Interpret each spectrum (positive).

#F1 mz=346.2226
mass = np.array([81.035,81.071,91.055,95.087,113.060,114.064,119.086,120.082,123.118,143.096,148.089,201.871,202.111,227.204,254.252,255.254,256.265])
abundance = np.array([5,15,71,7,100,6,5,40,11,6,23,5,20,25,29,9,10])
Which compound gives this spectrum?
Ion C17H32NO6+, likely [M+NH4]+ of C17H28O6; structure open. Confidence 0.71. Eluted at 4.6 min.
Candidates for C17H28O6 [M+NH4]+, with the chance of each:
- C=C(C)C(=O)OCCOCCCCCOCCOC(=O)C(=C)C (in silico): 8%
- C=C(C)C(=O)OCCOCC(C)(C)COCCOC(=O)C(=C)C: 3%
- none of these: 89%
Peak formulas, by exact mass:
- m/z 148.089 C10H12O+•
- m/z 119.086 C9H11+
- m/z 113.060 C6H9O2+
- m/z 95.087 C7H11+
- m/z 91.055 C7H7+
- m/z 81.071 C6H9+

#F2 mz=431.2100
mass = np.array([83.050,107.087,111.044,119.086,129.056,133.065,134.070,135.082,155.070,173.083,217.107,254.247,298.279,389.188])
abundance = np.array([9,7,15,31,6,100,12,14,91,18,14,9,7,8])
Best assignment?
Small ions: 119.086 C9H11+, 111.044 C6H7O2+. Eluted at 4.7 min.

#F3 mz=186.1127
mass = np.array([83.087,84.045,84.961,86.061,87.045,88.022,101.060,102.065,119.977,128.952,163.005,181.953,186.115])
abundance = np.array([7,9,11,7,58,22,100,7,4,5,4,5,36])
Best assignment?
Best ion formula, uncertain: C9H16NO3+. Confidence 0.78. Eluted at 4.6 min.
Peak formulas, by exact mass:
- m/z 101.060 C5H9O2+ (C4H7NO lost)
- m/z 87.045 C4H7O2+ (C5H9NO lost)
- m/z 86.061 C4H8NO+ (C5H8O2 lost)
- m/z 84.045 C4H6NO+ (C5H10O2 lost)

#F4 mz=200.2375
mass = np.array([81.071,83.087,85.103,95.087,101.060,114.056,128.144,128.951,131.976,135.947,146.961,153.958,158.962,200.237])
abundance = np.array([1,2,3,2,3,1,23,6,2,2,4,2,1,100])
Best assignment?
Best ion formula, uncertain: C13H30N+. The call may need more than this one scan. Confidence 0.63. Eluted at 4.6 min.
Peak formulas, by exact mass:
- m/z 200.237 precursor
- m/z 128.144 C8H18N+ (C5H12 lost)

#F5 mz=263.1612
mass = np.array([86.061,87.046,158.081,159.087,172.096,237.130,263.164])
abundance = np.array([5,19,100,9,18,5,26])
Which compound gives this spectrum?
Best ion formula, uncertain: C11H23N2O5+. This scan alone may not settle the call. Confidence 0.77. Eluted at 4.7 min.
Peak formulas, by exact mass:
- m/z 263.164 precursor
- m/z 172.096 C8H14NO3+ (C3H9NO2 lost)
- m/z 158.081 C7H12NO3+ (C4H11NO2 lost)
- m/z 86.061 C4H8NO+ (C7H15NO4 lost)

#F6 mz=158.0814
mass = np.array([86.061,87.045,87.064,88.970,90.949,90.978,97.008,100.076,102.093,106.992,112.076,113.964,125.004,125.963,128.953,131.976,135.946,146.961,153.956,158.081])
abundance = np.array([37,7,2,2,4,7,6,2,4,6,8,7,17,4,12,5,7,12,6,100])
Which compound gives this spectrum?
The ion is C7H12NO3+. Another ion of the same compound would help confirm this. Eluted at 4.5 min.

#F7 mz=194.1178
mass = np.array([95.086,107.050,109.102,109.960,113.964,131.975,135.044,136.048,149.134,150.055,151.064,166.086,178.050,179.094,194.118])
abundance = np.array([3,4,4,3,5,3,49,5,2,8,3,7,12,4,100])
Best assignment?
Ion C11H16NO2+, likely [M+H]+ of C11H15NO2; structure open. Confidence 0.70. Eluted at 4.7 min.
Peak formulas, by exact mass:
- m/z 194.118 precursor
- m/z 166.086 C9H12NO2+ (C2H4 lost)
- m/z 150.055 C8H8NO2+ (C3H8 lost)
- m/z 135.044 C8H7O2+ (C3H9N lost)
- m/z 109.102 C8H13+ (C3H3NO2 lost)
- m/z 107.050 C7H7O+ (C4H9NO lost)
- m/z 95.086 C7H11+ (C4H5NO2 lost)

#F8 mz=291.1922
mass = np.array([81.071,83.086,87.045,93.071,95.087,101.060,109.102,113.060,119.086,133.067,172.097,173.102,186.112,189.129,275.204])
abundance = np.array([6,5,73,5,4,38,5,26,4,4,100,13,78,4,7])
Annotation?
Small ions: 113.060 C6H9O2+, 101.060 C5H9O2+, 87.045 C4H7O2+, 83.086 C6H11+. Tentative formulas, best first: C13H27N2O5+ (score 0.24, explains 67%). Eluted at 4.6 min.

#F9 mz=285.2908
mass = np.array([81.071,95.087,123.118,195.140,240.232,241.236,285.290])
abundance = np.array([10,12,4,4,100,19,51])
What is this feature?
Losses from the precursor: C2H7N to 240.232. Tentative formulas, best first: C17H37N2O+ (score 0.11, explains 27%). Eluted at 4.5 min.

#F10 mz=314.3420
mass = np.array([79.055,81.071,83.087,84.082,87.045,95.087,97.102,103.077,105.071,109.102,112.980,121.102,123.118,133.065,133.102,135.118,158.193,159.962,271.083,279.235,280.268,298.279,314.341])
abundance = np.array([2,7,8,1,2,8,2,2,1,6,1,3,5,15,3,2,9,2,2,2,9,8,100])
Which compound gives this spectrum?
Best ion formula, uncertain: C20H44NO+. This scan alone may not settle the call. Eluted at 4.7 min.

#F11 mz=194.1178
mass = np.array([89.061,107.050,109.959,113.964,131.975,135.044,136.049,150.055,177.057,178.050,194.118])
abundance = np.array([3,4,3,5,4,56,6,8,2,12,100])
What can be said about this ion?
Ion C11H16NO2+, likely [M+H]+ of C11H15NO2; structure open. Confidence 0.72. Eluted at 4.6 min.
Peak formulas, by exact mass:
- m/z 194.118 precursor
- m/z 150.055 C8H8NO2+ (C3H8 lost)
- m/z 135.044 C8H7O2+ (C3H9N lost)
- m/z 107.050 C7H7O+ (C4H9NO lost)

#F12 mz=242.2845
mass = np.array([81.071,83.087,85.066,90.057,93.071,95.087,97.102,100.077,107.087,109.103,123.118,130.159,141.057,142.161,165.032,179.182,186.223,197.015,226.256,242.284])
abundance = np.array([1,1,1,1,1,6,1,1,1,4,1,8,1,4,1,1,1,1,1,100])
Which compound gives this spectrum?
Best ion formula, uncertain: C16H36N+. Eluted at 4.7 min.

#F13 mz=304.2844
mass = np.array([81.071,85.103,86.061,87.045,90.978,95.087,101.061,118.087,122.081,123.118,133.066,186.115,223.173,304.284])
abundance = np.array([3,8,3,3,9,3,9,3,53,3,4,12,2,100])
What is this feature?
Best ion formula, uncertain: C17H38NO3+. This scan alone may not settle the call. Confidence 0.89. Eluted at 4.7 min.
Peak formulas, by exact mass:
- m/z 304.284 precursor
- m/z 122.081 C4H12NO3+ (C13H26 lost)
- m/z 118.087 C5H12NO2+ (C12H26O lost)

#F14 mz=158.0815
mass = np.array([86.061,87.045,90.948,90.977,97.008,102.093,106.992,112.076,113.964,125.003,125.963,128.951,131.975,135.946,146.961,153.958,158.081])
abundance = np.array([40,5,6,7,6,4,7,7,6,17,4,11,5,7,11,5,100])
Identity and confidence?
Reads as inorganic or metal-containing ion. This scan alone may not settle the call. Confidence 0.78. Eluted at 4.6 min.

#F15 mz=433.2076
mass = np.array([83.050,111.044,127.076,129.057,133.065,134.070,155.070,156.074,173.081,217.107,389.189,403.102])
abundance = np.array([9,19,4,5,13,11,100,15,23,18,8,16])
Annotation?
Best ion formula, uncertain: C20H33O10+. Confidence 0.58. Eluted at 4.6 min.
Candidates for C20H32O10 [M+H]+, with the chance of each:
- 1,4,7,14,17,20-hexaoxacyclohexacosane-8,13,21,26-tetrone, O=C1CCCCC(=O)OCCOCCOC(=O)CCCCC(=O)OCCOCCO1: 49%
- none of these: 51%
Peak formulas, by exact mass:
- m/z 217.107 C10H17O5+
- m/z 173.081 C8H13O4+
- m/z 155.070 C8H11O3+
- m/z 133.065 C9H9O+
- m/z 127.076 C7H11O2+
- m/z 111.044 C6H7O2+
- m/z 83.050 C5H7O+

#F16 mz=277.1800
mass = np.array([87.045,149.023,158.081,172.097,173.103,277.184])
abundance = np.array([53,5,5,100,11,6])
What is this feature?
Best ion formula, uncertain: C17H25O3+. This scan alone may not settle the call. Much of the strong signal is not assigned to this ion. Eluted at 4.5 min.

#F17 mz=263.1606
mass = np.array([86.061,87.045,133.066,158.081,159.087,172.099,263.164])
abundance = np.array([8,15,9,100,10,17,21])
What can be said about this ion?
Best ion formula, uncertain: C11H23N2O5+. This scan alone may not settle the call. Confidence 0.78. Eluted at 4.5 min.
Peak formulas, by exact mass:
- m/z 172.099 C11H12N2+•
- m/z 158.081 C7H12NO3+ (C4H11NO2 lost)

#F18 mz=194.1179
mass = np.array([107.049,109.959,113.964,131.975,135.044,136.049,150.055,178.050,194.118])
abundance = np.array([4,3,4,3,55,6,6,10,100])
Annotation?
Ion C11H16NO2+, likely [M+H]+ of C11H15NO2; structure open. Confidence 0.73. Eluted at 4.5 min.
Peak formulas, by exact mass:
- m/z 194.118 precursor
- m/z 150.055 C8H8NO2+ (C3H8 lost)
- m/z 135.044 C8H7O2+ (C3H9N lost)
- m/z 107.049 C7H7O+ (C4H9NO lost)

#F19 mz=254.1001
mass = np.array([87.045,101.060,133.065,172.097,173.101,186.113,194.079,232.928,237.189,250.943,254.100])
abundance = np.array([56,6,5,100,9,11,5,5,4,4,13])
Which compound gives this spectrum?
Tentatively 2-[acetyl(2-acetyloxyethyl)amino]ethyl acetate, CC(=O)OCCN(CCOC(C)=O)C(C)=O (C10H17NO5, [M+Na]+). Confidence 0.63. Eluted at 4.6 min.
Candidates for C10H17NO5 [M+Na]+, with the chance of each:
- 2-[acetyl(2-acetyloxyethyl)amino]ethyl acetate, CC(=O)OCCN(CCOC(C)=O)C(C)=O: 63%
- none of these: 37%
Peak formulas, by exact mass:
- m/z 254.100 precursor
- m/z 194.079 C8H13NNaO3+ (C2H4O2 lost)
- m/z 186.113 C9H16NO3+ (CHNaO2 lost)
- m/z 172.097 C8H14NO3+ (C2H3NaO2 lost)
- m/z 133.065 C9H9O+ (CH8NNaO4 lost)
- m/z 101.060 C5H9O2+ (C5H8NNaO3 lost)
- m/z 87.045 C4H7O2+ (C6H10NNaO3 lost)

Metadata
Source: Zea mays
Acquired on: Q-Exactive
Health: infected
Method: Q-Exactive LC-MS/MS
Dataset: 3D-Maize I
